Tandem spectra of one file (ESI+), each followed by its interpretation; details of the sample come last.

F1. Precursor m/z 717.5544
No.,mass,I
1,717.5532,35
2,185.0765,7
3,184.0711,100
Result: Ion formula probably C39H78N2O7P+. Observed at 11.6 min.
Fragment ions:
184.0711 C5H15NO4P+
717.5532 C39H78N2O7P+ precursor

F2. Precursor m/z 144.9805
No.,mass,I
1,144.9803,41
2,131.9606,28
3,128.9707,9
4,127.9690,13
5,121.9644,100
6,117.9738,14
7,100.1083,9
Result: Reads as inorganic or metal-containing ion. Observed at 11.9 min.

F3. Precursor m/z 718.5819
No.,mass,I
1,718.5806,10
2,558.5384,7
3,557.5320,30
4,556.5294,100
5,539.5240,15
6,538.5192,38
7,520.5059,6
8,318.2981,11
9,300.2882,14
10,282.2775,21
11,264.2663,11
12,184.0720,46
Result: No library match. Tentative formulas, best first: C39H81N3O6P+ (score 0.09, explains 87%). Mass differences fit C6H10O5 to 556.5294, C6H12O6 to 538.5192. Observed at 12.4 min.

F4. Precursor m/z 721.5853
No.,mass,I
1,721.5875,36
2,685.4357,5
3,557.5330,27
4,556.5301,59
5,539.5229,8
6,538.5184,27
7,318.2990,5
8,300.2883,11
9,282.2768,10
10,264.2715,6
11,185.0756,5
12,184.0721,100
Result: Likely the lipid SM 34:0;O3 (C39H81N2O7P, [M+H]+). Observed at 12.4 min.
Fragment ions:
184.0721 C5H15NO4P+
282.2768 C18H36NO+
300.2883 C18H38NO2+
318.2990 C18H40NO3+
721.5875 C39H82N2O7P+ precursor

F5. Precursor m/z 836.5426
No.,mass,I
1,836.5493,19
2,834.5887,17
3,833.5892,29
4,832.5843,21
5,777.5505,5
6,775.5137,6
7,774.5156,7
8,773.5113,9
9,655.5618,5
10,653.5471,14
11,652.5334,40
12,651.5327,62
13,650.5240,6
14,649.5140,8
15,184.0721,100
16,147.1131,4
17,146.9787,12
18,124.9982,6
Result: C46H79NO10P+; most likely C46H78NO10P as [M+H]+. No structure assigned. Observed at 12.1 min.

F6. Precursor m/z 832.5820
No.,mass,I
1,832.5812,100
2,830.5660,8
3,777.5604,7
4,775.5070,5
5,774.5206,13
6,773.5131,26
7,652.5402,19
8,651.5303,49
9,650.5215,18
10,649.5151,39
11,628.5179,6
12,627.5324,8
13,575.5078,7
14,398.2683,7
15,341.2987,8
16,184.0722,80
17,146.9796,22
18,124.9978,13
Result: Likely the lipid PC 40:7 (C48H82NO8P, [M+H]+). Observed at 11.9 min.
Fragment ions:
124.9978 C2H6O4P+
184.0722 C5H15NO4P+
398.2683 C25H36NO3+
832.5812 C48H83NO8P+ precursor

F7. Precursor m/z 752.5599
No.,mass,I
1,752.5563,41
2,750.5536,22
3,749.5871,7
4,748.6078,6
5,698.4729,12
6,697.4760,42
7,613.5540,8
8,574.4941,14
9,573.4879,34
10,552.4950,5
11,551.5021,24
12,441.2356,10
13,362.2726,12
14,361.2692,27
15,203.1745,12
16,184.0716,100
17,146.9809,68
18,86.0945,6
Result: Ion formula probably C43H79NO7P+. Observed at 11.6 min.
Fragment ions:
86.0945 C5H12N+
184.0716 C5H15NO4P+
361.2692 C23H37O3+
441.2356 C23H38O6P+
552.4950 C34H66NO4+
613.5540 C41H73O3+ loss of C2H6NO4P
752.5563 C43H79NO7P+ precursor

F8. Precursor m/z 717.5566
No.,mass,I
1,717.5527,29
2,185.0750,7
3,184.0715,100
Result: Ion formula probably C39H78N2O7P+. Observed at 11.6 min.
Fragment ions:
184.0715 C5H15NO4P+
717.5527 C39H78N2O7P+ precursor

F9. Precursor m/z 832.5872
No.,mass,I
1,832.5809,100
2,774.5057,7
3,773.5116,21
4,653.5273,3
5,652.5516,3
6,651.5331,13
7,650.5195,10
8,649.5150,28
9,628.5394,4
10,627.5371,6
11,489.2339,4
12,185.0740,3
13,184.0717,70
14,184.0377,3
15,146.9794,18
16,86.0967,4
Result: Ion formula probably C46H84NNaO8P+. Class: Glycerophospholipids. Observed at 11.7 min.
Fragment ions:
86.0967 C5H12N+
146.9794 C2H5NaO4P+
184.0377 C11H6NO2+
489.2339 C25H39NaO6P+
627.5371 C36H77NaO4P+
651.5331 C43H71O4+ loss of C3H13NNaO4P
832.5809 C46H84NNaO8P+ precursor

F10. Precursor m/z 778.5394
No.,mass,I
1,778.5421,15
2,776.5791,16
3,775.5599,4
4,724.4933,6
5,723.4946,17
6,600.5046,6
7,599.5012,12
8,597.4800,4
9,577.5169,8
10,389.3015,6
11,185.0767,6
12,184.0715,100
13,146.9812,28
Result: C44H77NO8P+; most likely C44H76NO8P as [M+H]+. No structure assigned. Observed at 12.3 min.
Fragment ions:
184.0715 C5H15NO4P+
389.3015 C25H41O3+
723.4946 C41H72O8P+ loss of C3H5N

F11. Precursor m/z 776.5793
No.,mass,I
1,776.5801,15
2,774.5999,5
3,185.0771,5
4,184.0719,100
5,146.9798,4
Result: Ion formula probably C42H83NO9P+. Observed at 12.2 min.
Fragment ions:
184.0719 C5H15NO4P+
776.5801 C42H83NO9P+ precursor

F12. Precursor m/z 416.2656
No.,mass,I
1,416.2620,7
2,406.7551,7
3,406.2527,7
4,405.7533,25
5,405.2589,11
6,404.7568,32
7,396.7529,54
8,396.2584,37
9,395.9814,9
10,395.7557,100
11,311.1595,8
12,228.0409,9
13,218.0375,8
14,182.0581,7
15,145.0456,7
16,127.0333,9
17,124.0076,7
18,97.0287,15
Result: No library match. No confident formula. Mass differences fit HF to 396.2584. Small ions: 97.0287 C5H5O2+. Observed at 12.2 min.

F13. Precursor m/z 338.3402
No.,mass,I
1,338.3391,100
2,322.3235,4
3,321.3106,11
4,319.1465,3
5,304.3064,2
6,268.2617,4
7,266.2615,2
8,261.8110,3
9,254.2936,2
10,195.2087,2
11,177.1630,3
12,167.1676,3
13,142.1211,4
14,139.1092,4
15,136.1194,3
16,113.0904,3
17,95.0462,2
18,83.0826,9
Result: Tentatively the lipid FA 22:1 amide (C22H43NO, [M+H]+). Observed at 11.9 min.

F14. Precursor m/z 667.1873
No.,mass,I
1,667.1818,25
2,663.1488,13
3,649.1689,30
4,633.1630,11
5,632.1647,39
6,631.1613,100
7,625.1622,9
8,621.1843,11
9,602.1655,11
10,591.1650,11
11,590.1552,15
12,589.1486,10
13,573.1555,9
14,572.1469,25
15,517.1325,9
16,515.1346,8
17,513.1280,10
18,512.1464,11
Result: Ion formula probably C30H35O17+. Observed at 11.6 min.
Fragment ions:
512.1464 C23H28O13+•
515.1346 C22H27O14+ loss of C8H8O3
572.1469 C28H28O13+•
573.1555 C28H29O13+ loss of C2H6O4
589.1486 C28H29O14+ loss of C2H6O3
590.1552 C28H30O14+•
591.1650 C28H31O14+ loss of C2H4O3
631.1613 C30H31O15+ loss of 2 H2O
649.1689 C30H33O16+ loss of H2O
667.1818 C30H35O17+ precursor

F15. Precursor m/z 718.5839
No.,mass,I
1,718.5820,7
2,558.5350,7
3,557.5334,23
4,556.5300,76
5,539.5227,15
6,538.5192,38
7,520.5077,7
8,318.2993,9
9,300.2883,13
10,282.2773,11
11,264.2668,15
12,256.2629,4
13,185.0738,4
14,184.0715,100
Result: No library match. No confident formula. Mass differences fit C6H10O5 to 556.5300, C6H12O6 to 538.5192. Observed at 12.4 min.

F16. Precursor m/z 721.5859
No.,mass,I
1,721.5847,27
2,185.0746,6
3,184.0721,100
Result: C39H82N2O7P+; most likely C39H81N2O7P as [M+H]+. No structure assigned. This scan alone may not settle the call. Observed at 12.2 min.
Fragment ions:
184.0721 C5H15NO4P+
721.5847 C39H82N2O7P+ precursor

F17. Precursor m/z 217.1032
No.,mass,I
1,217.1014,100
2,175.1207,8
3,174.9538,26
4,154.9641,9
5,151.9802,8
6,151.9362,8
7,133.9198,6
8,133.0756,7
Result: Reads as inorganic or metal-containing ion. This scan alone may not settle the call. Observed at 12.1 min.

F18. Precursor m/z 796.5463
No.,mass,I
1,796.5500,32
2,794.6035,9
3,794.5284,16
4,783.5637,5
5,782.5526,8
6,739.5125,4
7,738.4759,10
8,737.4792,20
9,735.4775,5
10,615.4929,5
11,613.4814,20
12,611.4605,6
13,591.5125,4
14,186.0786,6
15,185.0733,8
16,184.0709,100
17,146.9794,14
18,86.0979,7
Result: Likely the lipid PC 36:5;O (C44H78NO9P, [M+H]+). This scan alone may not settle the call. Observed at 11.7 min.
Fragment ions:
146.9794 C3HNO6+•
184.0709 C5H15NO4P+
615.4929 C39H67O5+ loss of C5H12NO4P
738.4759 C41H71O9P+•
796.5500 C44H79NO9P+ precursor

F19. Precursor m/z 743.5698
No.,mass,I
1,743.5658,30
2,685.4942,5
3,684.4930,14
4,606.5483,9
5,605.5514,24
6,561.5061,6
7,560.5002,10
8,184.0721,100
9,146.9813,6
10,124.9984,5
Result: Tentatively the lipid SM 36:3;O3 (C41H79N2O7P, [M+H]+). Observed at 12.3 min.
Fragment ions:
124.9984 C2H6O4P+
184.0721 C5H15NO4P+
560.5002 C36H66NO3+ loss of C5H14NO4P
684.4930 C38H71NO7P+ loss of C3H9N
743.5658 C41H80N2O7P+ precursor

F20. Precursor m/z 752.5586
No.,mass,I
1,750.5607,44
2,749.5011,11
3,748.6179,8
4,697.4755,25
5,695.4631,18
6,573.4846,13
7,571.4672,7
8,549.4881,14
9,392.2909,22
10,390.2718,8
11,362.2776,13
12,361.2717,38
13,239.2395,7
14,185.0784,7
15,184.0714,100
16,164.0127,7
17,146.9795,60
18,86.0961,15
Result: Ion formula probably C43H79NO7P+. Class: Glycerophospholipids. Observed at 12.1 min.
Fragment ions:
86.0961 C5H12N+
184.0714 C5H15NO4P+
185.0784 C9H13O4+
361.2717 C23H37O3+
390.2718 C20H41NO4P+
549.4881 C38H63NO+•
571.4672 C37H63O4+ loss of C6H16NO3P
573.4846 C37H65O4+ loss of C6H14NO3P

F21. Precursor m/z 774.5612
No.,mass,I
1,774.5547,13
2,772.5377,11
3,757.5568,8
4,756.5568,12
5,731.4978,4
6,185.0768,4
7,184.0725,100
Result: C42H81NO9P+; most likely C42H80NO9P as [M+H]+. No structure assigned. Class: Glycerophospholipids. Observed at 11.7 min.
Fragment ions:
184.0725 C5H15NO4P+
774.5547 C42H81NO9P+ precursor

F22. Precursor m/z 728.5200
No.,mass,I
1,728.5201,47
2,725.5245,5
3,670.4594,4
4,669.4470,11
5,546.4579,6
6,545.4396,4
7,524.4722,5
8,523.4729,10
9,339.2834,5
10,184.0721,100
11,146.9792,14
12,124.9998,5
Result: Ion formula probably C38H76NNaO8P+. Class: Glycerophospholipids. Observed at 11.8 min.
Fragment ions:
339.2834 C19H40NaO3+
728.5201 C38H76NNaO8P+ precursor

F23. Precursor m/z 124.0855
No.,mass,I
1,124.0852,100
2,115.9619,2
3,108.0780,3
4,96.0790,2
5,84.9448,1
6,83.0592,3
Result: Ion formula probably C6H10N3+. This scan alone may not settle the call. Observed at 11.8 min.

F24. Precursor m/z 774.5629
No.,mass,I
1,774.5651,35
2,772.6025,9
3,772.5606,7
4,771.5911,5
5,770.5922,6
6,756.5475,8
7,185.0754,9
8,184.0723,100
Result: C42H81NO9P+; most likely C42H80NO9P as [M+H]+. No structure assigned. Class: Glycerophospholipids. This scan alone may not settle the call. Observed at 11.6 min.
Fragment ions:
184.0723 C5H15NO4P+
756.5475 C42H79NO8P+ loss of H2O
774.5651 C42H81NO9P+ precursor

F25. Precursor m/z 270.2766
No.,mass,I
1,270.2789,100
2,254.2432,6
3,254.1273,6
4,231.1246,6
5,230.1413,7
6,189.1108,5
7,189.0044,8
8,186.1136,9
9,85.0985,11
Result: Ion formula probably C17H36NO+. This scan alone may not settle the call. Observed at 11.6 min.

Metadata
Sample origin: Mus musculus
Acquired on: Bruker impact HD (Q-TOF)
Study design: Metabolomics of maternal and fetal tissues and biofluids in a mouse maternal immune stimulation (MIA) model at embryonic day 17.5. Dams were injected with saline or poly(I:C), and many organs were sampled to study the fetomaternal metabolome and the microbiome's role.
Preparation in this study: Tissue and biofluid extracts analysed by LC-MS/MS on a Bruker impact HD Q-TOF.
This injection: time: embryonic day 17.5
Data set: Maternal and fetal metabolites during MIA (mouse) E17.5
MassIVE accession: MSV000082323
